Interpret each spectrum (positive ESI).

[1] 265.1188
71.050 ... 37 [C4H7O+]
93.070 ... 51 [C7H9+ from *Cc1ccccc1]
95.050 ... 41 [C6H7O+]
99.044 ... 100 [C5H7O2+]
105.070 ... 45 [C8H9+]
107.086 ... 36 [C8H11+]
109.065 ... 43 [C7H9O+]
119.086 ... 40 [C9H11+]
135.081 ... 38 [C9H11O+]
147.080 ... 37 [C10H11O+]
161.096 ... 47 [C11H13O+]
205.123 ... 50
207.102 ... 62 [C12H15O3+ loss of CH2N2O]
247.132 ... 70
Assignment: [M+H]+ of C13H16N2O4, probably Phenylacetylglutamine, NC(=O)CCC(NC(=O)Cc1ccccc1)C(=O)O. Likely class: Carboxylic acids and derivatives. This scan alone may not settle the call. tR 199 s.
Chance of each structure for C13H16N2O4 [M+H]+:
  Phenylacetylglutamine, NC(=O)CCC(NC(=O)Cc1ccccc1)C(=O)O (0.75)
  other (0.25)

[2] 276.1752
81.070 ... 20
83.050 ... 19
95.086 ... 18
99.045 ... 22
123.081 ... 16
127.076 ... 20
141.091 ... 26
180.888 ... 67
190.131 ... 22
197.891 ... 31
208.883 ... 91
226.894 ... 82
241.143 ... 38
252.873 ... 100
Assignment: Fragments with one fitting formula: 95.086 C7H11+, 83.050 C5H7O+, 81.070 C6H9+. tR 199 s.

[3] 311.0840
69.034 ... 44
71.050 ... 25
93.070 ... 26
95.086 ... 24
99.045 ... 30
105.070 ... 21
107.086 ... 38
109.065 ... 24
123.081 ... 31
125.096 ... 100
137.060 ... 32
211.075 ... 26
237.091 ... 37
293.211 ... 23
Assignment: Ranked ion formulas (unconfirmed): C18H16O3P+ (score 0.42, explains 87%); C19H16ClO2+ (score 0.40, explains 87%). Fragments with one fitting formula: 107.086 C8H11+, 105.070 C8H9+, 95.086 C7H11+, 93.070 C7H9+, 71.050 C4H7O+, 69.034 C4H5O+. tR 199 s.

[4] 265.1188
71.050 ... 45 [C4H7O+]
81.070 ... 44 [C6H9+]
93.070 ... 66 [C7H9+ from *Cc1ccccc1]
95.050 ... 42 [C6H7O+]
99.044 ... 100 [C5H7O2+]
105.070 ... 55 [C8H9+]
109.065 ... 57 [C7H9O+]
119.086 ... 53 [C9H11+]
135.081 ... 48 [C9H11O+]
147.080 ... 45 [C10H11O+]
161.096 ... 61 [C11H13O+]
205.122 ... 48
207.102 ... 71 [C12H15O3+ loss of CH2N2O]
247.132 ... 81
Assignment: [M+H]+ of C13H16N2O4, probably Phenylacetylglutamine, NC(=O)CCC(NC(=O)Cc1ccccc1)C(=O)O. This scan alone may not settle the call. tR 200 s.
Chance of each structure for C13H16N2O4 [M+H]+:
  Phenylacetylglutamine, NC(=O)CCC(NC(=O)Cc1ccccc1)C(=O)O (0.75)
  other (0.25)

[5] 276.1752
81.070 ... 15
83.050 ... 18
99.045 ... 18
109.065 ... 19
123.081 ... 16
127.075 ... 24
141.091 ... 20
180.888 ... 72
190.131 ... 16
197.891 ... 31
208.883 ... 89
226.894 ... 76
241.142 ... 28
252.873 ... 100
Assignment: Fragments with one fitting formula: 83.050 C5H7O+, 81.070 C6H9+. tR 200 s.

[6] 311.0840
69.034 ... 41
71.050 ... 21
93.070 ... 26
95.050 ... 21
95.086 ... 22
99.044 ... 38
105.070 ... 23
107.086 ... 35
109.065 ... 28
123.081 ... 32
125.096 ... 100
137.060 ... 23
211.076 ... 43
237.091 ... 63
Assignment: Ranked ion formulas (unconfirmed): C19H16ClO2+ (score 0.38, explains 88%); C18H16O3P+ (score 0.36, explains 88%). Fragments with one fitting formula: 107.086 C8H11+, 105.070 C8H9+, 95.086 C7H11+, 93.070 C7H9+, 71.050 C4H7O+, 69.034 C4H5O+. tR 200 s.

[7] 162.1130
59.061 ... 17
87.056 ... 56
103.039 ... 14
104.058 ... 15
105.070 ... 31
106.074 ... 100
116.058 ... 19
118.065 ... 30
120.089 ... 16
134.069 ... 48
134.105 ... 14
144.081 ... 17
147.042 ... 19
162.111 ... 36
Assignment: Ion formula C7H16NO3+; adduct and structure open. This scan alone may not settle the call. Some main peaks are unassigned, so the spectrum may be mixed. tR 200 s.

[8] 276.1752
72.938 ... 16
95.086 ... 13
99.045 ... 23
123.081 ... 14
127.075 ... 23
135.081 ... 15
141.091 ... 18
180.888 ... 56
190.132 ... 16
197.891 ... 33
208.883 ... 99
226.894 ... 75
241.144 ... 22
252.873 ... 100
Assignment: Fragments with one fitting formula: 99.045 C5H7O2+, 95.086 C7H11+. tR 200 s.

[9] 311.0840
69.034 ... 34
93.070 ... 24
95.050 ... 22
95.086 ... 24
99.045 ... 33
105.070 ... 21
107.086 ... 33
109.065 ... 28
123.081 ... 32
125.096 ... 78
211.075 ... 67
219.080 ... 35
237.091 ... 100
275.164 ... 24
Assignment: Ranked ion formulas (unconfirmed): C19H16ClO2+ (score 0.41, explains 92%); C18H16O3P+ (score 0.38, explains 88%). Fragments with one fitting formula: 107.086 C8H11+, 105.070 C8H9+, 95.086 C7H11+, 93.070 C7H9+, 69.034 C4H5O+. tR 201 s.

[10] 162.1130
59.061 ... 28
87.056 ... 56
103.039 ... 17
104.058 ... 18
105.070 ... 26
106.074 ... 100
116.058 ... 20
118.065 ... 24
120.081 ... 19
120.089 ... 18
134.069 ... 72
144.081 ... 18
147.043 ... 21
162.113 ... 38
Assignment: Ion formula C7H16NO3+; adduct and structure open. This scan alone may not settle the call. Some main peaks are unassigned, so the spectrum may be mixed. tR 201 s.

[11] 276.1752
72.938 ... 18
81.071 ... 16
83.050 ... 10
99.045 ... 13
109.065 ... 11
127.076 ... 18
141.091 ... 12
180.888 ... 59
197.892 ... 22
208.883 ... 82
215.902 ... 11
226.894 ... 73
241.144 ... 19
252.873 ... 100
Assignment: Fragments with one fitting formula: 99.045 C5H7O2+, 83.050 C5H7O+, 81.071 C6H9+. tR 201 s.

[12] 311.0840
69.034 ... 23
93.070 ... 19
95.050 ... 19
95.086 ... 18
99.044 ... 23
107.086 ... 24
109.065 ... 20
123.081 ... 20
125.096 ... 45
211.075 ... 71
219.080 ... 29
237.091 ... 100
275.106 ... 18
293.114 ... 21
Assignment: Ranked ion formulas (unconfirmed): C19H16ClO2+ (score 0.39, explains 91%); C18H16O3P+ (score 0.37, explains 87%). Neutral losses: HCl to 275.106. Fragments with one fitting formula: 107.086 C8H11+, 95.086 C7H11+, 93.070 C7H9+, 69.034 C4H5O+. tR 201 s.

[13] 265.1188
93.070 ... 26 [C7H9+]
99.044 ... 54 [C5H7O2+]
105.070 ... 25 [C8H9+]
117.070 ... 48 [C9H9+]
119.086 ... 29 [C9H11+]
145.065 ... 93 [C10H9O+]
147.080 ... 27 [C10H11O+]
161.096 ... 29 [C11H13O+]
173.060 ... 100 [C11H9O2+ loss of C2H8N2O2]
190.063 ... 34 [C11H10O3+•]
205.086 ... 97 [C12H13O3+ loss of CH4N2O]
207.102 ... 42 [C12H15O3+ loss of CH2N2O]
217.086 ... 58
247.133 ... 38
Assignment: Ion formula probably C13H17N2O4+. tR 202 s.

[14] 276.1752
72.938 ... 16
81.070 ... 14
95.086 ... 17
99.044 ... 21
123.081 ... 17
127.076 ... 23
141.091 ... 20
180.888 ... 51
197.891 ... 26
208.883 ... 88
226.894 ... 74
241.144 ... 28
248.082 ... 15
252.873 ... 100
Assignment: Fragments with one fitting formula: 95.086 C7H11+, 81.070 C6H9+. tR 202 s.

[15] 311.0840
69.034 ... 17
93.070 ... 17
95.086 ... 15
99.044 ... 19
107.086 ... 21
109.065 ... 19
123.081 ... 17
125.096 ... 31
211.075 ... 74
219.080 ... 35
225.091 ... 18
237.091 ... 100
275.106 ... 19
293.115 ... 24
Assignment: Ranked ion formulas (unconfirmed): C18H16O3P+ (score 0.42, explains 90%); C19H16ClO2+ (score 0.39, explains 91%). Neutral losses: HCl to 275.106. Fragments with one fitting formula: 107.086 C8H11+, 95.086 C7H11+, 93.070 C7H9+, 69.034 C4H5O+. tR 202 s.

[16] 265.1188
99.045 ... 28 [C5H7O2+]
115.054 ... 20 [C9H7+]
117.070 ... 44 [C9H9+]
145.065 ... 86 [C10H9O+]
147.081 ... 16 [C10H11O+]
156.057 ... 18 [C11H8O+•]
161.096 ... 18 [C11H13O+]
173.060 ... 100 [C11H9O2+ loss of C2H8N2O2]
190.062 ... 37 [C11H10O3+•]
203.071 ... 15 [C12H11O3+ loss of CH6N2O]
205.086 ... 87 [C12H13O3+ loss of CH4N2O]
207.102 ... 28 [C12H15O3+ loss of CH2N2O]
217.086 ... 58
247.132 ... 20
Assignment: Ion formula probably C13H17N2O4+. tR 202 s.

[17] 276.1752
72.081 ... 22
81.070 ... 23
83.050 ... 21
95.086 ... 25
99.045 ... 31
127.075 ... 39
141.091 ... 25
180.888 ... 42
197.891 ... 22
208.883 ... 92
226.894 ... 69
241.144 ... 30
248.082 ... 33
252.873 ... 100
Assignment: Fragments with one fitting formula: 99.045 C5H7O2+, 95.086 C7H11+, 83.050 C5H7O+, 81.070 C6H9+, 72.081 C4H10N+. tR 202 s.

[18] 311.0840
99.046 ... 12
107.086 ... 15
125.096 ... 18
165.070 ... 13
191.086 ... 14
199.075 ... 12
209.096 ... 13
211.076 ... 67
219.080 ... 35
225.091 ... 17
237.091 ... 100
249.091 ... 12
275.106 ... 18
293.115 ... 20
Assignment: Ranked ion formulas (unconfirmed): C18H16O3P+ (score 0.39, explains 78%); C19H16ClO2+ (score 0.39, explains 79%). Neutral losses: HCl to 275.106. Fragments with one fitting formula: 107.086 C8H11+. tR 203 s.

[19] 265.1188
99.045 ... 19 [C5H7O2+]
115.055 ... 19 [C9H7+]
117.070 ... 40 [C9H9+]
145.065 ... 86 [C10H9O+]
147.081 ... 11 [C10H11O+]
156.057 ... 17 [C11H8O+•]
161.096 ... 13 [C11H13O+]
173.060 ... 100 [C11H9O2+ loss of C2H8N2O2]
190.063 ... 37 [C11H10O3+•]
203.071 ... 15 [C12H11O3+ loss of CH6N2O]
205.086 ... 94 [C12H13O3+ loss of CH4N2O]
207.102 ... 22 [C12H15O3+ loss of CH2N2O]
217.086 ... 57
247.133 ... 14
Assignment: Ion formula probably C13H17N2O4+. tR 203 s.

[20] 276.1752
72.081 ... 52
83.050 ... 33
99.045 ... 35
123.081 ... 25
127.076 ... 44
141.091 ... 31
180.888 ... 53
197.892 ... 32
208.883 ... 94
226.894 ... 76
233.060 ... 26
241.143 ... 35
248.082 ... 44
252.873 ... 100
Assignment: Fragments with one fitting formula: 83.050 C5H7O+, 72.081 C4H10N+. tR 203 s.

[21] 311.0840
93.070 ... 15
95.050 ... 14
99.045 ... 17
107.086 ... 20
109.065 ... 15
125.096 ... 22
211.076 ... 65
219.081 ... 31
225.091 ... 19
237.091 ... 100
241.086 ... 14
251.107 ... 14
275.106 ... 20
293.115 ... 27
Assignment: Ranked ion formulas (unconfirmed): C18H16O3P+ (score 0.39, explains 89%); C19H16ClO2+ (score 0.38, explains 90%). Neutral losses: HCl to 275.106. Fragments with one fitting formula: 107.086 C8H11+, 93.070 C7H9+. tR 203 s.

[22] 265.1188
99.045 ... 15 [C5H7O2+]
115.055 ... 22 [C9H7+]
117.070 ... 44 [C9H9+]
145.065 ... 89 [C10H9O+]
147.080 ... 11 [C10H11O+]
155.060 ... 10 [C10H7N2+]
156.057 ... 17 [C11H8O+•]
173.060 ... 100 [C11H9O2+ loss of C2H8N2O2]
190.063 ... 38 [C11H10O3+•]
203.070 ... 15 [C12H11O3+ loss of CH6N2O]
205.086 ... 92 [C12H13O3+ loss of CH4N2O]
207.102 ... 14 [C12H15O3+ loss of CH2N2O]
217.086 ... 55
235.096 ... 10
Assignment: C13H17N2O4+; most likely C13H16N2O4 as [M+H]+. No structure assigned. tR 203 s.

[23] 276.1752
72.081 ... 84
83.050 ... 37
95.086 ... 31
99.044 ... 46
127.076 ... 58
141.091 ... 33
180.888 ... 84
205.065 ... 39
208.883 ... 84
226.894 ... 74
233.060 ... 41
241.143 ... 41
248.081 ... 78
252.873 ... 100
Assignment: Fragments with one fitting formula: 95.086 C7H11+, 72.081 C4H10N+. tR 204 s.

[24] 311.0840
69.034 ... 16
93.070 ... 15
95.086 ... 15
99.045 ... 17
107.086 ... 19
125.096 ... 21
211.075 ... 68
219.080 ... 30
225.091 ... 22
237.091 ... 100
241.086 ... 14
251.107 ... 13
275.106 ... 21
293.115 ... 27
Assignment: Ranked ion formulas (unconfirmed): C18H16O3P+ (score 0.38, explains 89%); C19H16ClO2+ (score 0.38, explains 90%). Neutral losses: HCl to 275.106. Fragments with one fitting formula: 107.086 C8H11+, 95.086 C7H11+, 93.070 C7H9+, 69.034 C4H5O+. tR 204 s.

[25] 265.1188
99.045 ... 8 [C5H7O2+]
115.055 ... 19 [C9H7+]
117.070 ... 43 [C9H9+]
145.065 ... 84 [C10H9O+]
147.080 ... 7 [C10H11O+]
155.060 ... 11 [C10H7N2+]
156.057 ... 18 [C11H8O+•]
173.060 ... 100 [C11H9O2+ loss of C2H8N2O2]
190.063 ... 37 [C11H10O3+•]
203.070 ... 16 [C12H11O3+ loss of CH6N2O]
205.086 ... 89 [C12H13O3+ loss of CH4N2O]
207.102 ... 7 [C12H15O3+ loss of CH2N2O]
217.086 ... 59
235.096 ... 9
Assignment: C13H17N2O4+; most likely C13H16N2O4 as [M+H]+. No structure assigned. tR 204 s.

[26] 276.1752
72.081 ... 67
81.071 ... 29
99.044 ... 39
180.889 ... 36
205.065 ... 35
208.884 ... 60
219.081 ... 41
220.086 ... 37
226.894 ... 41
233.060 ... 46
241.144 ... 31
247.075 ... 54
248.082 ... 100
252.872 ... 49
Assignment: Fragments with one fitting formula: 81.071 C6H9+, 72.081 C4H10N+. tR 204 s.

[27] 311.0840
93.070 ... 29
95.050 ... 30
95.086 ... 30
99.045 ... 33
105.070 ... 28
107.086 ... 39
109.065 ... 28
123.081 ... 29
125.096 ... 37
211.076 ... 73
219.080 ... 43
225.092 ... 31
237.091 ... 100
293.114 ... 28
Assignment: Ranked ion formulas (unconfirmed): C18H16O3P+ (score 0.48, explains 92%); C19H16ClO2+ (score 0.42, explains 92%). Fragments with one fitting formula: 107.086 C8H11+, 105.070 C8H9+, 95.086 C7H11+, 93.070 C7H9+. tR 204 s.

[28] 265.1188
91.055 ... 6 [C7H7+]
99.044 ... 6 [C5H7O2+]
115.054 ... 17 [C9H7+]
117.070 ... 37 [C9H9+]
145.065 ... 80 [C10H9O+]
155.060 ... 9 [C10H7N2+]
156.057 ... 17 [C11H8O+•]
173.060 ... 100 [C11H9O2+ loss of C2H8N2O2]
190.063 ... 36 [C11H10O3+•]
203.070 ... 15 [C12H11O3+ loss of CH6N2O]
205.086 ... 93 [C12H13O3+ loss of CH4N2O]
217.086 ... 57
235.096 ... 10
247.133 ... 5
Assignment: C13H17N2O4+; most likely C13H16N2O4 as [M+H]+. No structure assigned. tR 205 s.

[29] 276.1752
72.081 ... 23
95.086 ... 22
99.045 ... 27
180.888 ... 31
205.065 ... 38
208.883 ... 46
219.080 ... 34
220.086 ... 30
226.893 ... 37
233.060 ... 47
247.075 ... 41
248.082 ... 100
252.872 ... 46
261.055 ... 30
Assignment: Fragments with one fitting formula: 95.086 C7H11+, 72.081 C4H10N+. tR 205 s.

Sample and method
Source given for the study: chemicals
Instrument: Q Exactive Plus
Study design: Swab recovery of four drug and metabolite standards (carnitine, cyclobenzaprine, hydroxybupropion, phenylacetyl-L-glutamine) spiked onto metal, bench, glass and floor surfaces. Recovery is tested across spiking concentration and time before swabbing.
Material: hydroxybupropion
Time: 45 min
Setting: Metal surface
Dose: 0.05 uM
Title: Swabbing Project Massive Documents data
Tags: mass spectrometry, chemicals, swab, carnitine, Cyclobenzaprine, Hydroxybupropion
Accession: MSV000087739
